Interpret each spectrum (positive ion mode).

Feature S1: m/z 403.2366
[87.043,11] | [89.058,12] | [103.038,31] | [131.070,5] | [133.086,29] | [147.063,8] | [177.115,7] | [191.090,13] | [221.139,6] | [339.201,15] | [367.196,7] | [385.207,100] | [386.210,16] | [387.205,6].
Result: Reads as magnesium adduct ion (MgC14H36N4O6Na+). (p = 0.73). RT = 151 s

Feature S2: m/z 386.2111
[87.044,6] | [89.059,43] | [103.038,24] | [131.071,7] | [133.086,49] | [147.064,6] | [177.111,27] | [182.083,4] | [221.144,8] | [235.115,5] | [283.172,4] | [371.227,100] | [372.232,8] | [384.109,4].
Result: Reads as magnesium adduct ion (MgC13H34N2O9+). (p = 0.74). RT = 151 s

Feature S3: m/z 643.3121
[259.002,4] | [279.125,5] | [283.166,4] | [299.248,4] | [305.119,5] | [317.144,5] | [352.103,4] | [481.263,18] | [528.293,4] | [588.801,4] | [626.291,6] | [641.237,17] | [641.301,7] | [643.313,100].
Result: Best ion formula, uncertain: C26H52NaO16+. This scan alone may not settle the call. RT = 153 s

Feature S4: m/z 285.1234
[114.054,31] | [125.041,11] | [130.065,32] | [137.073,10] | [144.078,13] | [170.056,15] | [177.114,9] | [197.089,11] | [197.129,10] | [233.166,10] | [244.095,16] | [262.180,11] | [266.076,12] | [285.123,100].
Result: Best ion formula, uncertain: C16H17N2O3+. RT = 154 s

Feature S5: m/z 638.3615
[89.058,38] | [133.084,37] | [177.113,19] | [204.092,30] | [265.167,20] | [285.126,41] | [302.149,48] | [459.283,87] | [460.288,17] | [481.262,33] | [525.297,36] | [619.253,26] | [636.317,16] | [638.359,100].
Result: Best ion formula, uncertain: C26H56NO16+. This scan alone may not settle the call. RT = 154 s

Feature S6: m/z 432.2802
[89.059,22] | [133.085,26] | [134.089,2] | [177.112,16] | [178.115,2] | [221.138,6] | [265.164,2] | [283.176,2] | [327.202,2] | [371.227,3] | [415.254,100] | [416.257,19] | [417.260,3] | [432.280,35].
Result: Likely Nonaethylene glycol, OCCOCCOCCOCCOCCOCCOCCOCCOCCO (C18H38O10, [M+NH4]+). Likely class: Organooxygen compounds. (p = 0.87). RT = 156 s.
Possible structures for C18H38O10 [M+NH4]+ (probability): 87% Nonaethylene glycol, OCCOCCOCCOCCOCCOCCOCCOCCOCCO | 13% other
Fragment ions: 89.059: C4H9O2+ | 133.085: C6H13O3+ | 177.112: C8H17O4+ | 221.138: C10H21O5+ | 415.254: C18H39O10+ loss of NH3 | 432.280: C18H42NO10+ (precursor)

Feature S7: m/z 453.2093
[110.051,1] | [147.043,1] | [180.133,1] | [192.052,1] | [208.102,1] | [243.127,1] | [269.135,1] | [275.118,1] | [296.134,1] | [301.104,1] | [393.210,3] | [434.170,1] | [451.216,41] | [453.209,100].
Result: The ion is C18H38KO10+. Another ion of the same compound would help confirm this. RT = 156 s

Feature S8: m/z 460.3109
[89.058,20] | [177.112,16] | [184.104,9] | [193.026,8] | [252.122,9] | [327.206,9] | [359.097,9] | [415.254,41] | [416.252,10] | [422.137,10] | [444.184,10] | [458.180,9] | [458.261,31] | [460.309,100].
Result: Best ion formula, uncertain: C20H46NO10+. This scan alone may not settle the call. RT = 156 s

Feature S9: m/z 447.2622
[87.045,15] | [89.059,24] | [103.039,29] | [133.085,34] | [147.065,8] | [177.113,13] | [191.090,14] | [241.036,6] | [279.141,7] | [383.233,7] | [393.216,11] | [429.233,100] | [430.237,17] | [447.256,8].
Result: Small ions: 133.085 C6H13O3+, 103.039 C4H7O3+, 89.059 C4H9O2+. Commonly read as 133.085 (polyethylene glycol unit), 89.059 (polyethylene glycol unit), though other structures fit. RT = 158 s

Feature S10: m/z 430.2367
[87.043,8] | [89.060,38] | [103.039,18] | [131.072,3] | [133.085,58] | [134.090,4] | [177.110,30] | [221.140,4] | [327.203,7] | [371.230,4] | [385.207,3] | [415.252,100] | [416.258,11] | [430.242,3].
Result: Small ions: 133.085 C6H13O3+, 103.039 C4H7O3+, 89.060 C4H9O2+. Commonly read as 133.085 (polyethylene glycol unit), 89.060 (polyethylene glycol unit), though other structures fit. RT = 158 s

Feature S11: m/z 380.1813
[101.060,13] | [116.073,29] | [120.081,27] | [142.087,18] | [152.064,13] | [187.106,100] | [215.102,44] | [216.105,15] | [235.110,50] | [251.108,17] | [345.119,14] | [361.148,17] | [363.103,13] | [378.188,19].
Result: Best ion formula, uncertain: C18H26N3O6+. Much of the strong signal is not assigned to this ion. RT = 159 s

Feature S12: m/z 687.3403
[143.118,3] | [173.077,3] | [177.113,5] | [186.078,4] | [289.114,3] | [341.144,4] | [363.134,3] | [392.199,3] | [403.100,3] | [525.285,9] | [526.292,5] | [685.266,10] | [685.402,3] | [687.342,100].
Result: Best ion formula, uncertain: C28H56NaO17+. This scan alone may not settle the call. RT = 159 s

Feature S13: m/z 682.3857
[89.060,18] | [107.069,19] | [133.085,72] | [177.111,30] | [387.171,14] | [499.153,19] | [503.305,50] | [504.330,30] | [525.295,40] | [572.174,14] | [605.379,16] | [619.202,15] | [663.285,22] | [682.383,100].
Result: The ion is C28H60NO17+. This scan alone may not settle the call. RT = 160 s

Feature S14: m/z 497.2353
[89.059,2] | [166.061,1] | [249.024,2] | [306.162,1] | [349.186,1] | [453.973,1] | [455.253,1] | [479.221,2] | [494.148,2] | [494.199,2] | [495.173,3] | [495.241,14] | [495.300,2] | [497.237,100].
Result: Small ions: 89.059 C4H9O2+. RT = 161 s

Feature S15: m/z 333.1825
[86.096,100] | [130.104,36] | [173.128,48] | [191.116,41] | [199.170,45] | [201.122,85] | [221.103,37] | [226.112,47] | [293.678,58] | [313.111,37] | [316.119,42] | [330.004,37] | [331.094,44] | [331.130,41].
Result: Neutral losses: C8H13NO5 to 130.104. Small ions: 173.128 C8H17N2O2+, 86.096 C5H12N+. Commonly read as 86.096 (leucine or isoleucine immonium), though other structures fit. RT = 162 s

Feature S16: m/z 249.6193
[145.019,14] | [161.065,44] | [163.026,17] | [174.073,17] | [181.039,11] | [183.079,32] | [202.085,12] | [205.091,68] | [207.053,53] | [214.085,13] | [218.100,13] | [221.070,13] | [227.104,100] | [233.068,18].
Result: Unassigned. RT = 162 s

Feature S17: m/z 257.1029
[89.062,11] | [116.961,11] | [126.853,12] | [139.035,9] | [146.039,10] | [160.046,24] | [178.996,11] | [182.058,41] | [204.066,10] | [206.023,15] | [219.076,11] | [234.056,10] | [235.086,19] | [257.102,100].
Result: Unknown. RT = 162 s

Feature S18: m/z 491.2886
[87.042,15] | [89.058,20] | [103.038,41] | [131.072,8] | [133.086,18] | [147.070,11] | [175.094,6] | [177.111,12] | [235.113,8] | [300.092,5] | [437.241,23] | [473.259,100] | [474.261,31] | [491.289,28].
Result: Small ions: 133.086 C6H13O3+, 103.038 C4H7O3+. Commonly read as 133.086 (polyethylene glycol unit), though other structures fit. RT = 163 s

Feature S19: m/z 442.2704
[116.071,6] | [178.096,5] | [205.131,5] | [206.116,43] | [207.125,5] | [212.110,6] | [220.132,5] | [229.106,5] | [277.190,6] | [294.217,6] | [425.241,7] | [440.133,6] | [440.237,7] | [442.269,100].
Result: Best ion formula, uncertain: C25H36N3O4+. (p = 0.55). RT = 164 s.
Fragment ions: 116.071: C5H10NO2+ | 206.116: C12H16NO2+ | 207.125: C12H17NO2+• | 220.132: C13H18NO2+ | 277.190: C16H25N2O2+ | 294.217: C16H28N3O2+ | 425.241: C25H33N2O4+ loss of NH3 | 442.269: C25H36N3O4+ (precursor)

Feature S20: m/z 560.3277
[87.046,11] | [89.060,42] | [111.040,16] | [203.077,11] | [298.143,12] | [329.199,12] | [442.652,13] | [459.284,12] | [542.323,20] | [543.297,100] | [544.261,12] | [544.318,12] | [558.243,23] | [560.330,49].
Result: The ion is C24H50NO13+. This scan alone may not settle the call. RT = 166 s

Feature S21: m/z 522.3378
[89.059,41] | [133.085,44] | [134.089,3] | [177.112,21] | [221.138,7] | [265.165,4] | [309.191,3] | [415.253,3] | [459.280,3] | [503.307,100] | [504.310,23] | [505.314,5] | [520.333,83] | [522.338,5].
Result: Small ions: 133.085 C6H13O3+, 89.059 C4H9O2+. Commonly read as 133.085 (polyethylene glycol unit), 89.059 (polyethylene glycol unit), though other structures fit. RT = 168 s

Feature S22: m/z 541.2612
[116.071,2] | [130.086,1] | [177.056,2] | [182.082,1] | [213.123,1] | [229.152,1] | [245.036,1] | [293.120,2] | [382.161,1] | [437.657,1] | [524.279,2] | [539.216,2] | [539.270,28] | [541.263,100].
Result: Best ion formula, uncertain: C22H46KO12+. This scan alone may not settle the call. RT = 168 s

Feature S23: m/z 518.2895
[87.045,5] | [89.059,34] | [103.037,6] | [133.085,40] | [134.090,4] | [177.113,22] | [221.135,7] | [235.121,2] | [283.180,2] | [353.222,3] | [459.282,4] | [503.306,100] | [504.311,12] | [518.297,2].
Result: Small ions: 133.085 C6H13O3+, 89.059 C4H9O2+. Commonly read as 133.085 (polyethylene glycol unit), 89.059 (polyethylene glycol unit), though other structures fit. RT = 170 s

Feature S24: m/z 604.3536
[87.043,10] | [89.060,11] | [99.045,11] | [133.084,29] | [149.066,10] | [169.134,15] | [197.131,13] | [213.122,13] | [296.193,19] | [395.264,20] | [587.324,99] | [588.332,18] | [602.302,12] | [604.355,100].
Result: Likely formula C26H50O14 ([M+NH4]+, ion C26H54NO14+). This scan alone may not settle the call. (p = 0.90). RT = 171 s.
Fragment ions: 89.060: C4H9O2+ | 197.131: C15H17+ | 395.264: C19H39O8+ | 587.324: C26H51O14+ loss of NH3 | 604.355: C26H54NO14+ (precursor)

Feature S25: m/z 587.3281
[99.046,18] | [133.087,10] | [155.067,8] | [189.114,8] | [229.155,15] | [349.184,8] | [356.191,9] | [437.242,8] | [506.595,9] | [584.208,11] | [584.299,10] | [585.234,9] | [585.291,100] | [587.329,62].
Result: Best ion formula, uncertain: C26H51O14+. This scan alone may not settle the call. Much of the strong signal is not assigned to this ion. RT = 171 s

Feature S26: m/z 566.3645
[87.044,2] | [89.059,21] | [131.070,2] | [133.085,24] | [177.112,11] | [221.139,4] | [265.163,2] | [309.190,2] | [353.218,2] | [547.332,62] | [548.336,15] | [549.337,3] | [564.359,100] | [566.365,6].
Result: Small ions: 133.085 C6H13O3+, 89.059 C4H9O2+. Commonly read as 133.085 (polyethylene glycol unit), 89.059 (polyethylene glycol unit), though other structures fit. RT = 172 s

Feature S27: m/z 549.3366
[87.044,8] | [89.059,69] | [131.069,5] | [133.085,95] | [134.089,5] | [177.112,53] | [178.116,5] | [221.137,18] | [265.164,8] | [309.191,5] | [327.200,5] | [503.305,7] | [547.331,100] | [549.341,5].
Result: Small ions: 89.059 C4H9O2+, 87.044 C4H7O2+. Commonly read as 89.059 (polyethylene glycol unit), though other structures fit. RT = 173 s

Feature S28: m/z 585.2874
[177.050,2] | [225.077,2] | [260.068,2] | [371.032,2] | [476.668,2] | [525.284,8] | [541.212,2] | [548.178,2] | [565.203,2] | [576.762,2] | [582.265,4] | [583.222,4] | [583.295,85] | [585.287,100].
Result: Best ion formula, uncertain: C24H50KO13+. This scan alone may not settle the call. RT = 173 s

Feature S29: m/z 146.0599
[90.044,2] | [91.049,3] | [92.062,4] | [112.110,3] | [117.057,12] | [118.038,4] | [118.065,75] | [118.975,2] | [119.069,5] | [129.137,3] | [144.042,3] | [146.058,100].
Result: The ion is C9H8NO+. This scan alone may not settle the call. (p = 0.98). RT = 175 s.
Fragment ions: 117.057: C8H7N+• | 118.065: C8H8N+ loss of CO | 146.058: C9H8NO+ (precursor)

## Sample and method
Organism or sample type: Homo sapiens
MS platform: maXis
Study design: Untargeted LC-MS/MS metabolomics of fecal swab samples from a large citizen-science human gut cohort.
Material: feces
Extract: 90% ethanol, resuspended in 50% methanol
Clinical group: healthy
Project: AmericanGut3K dataset
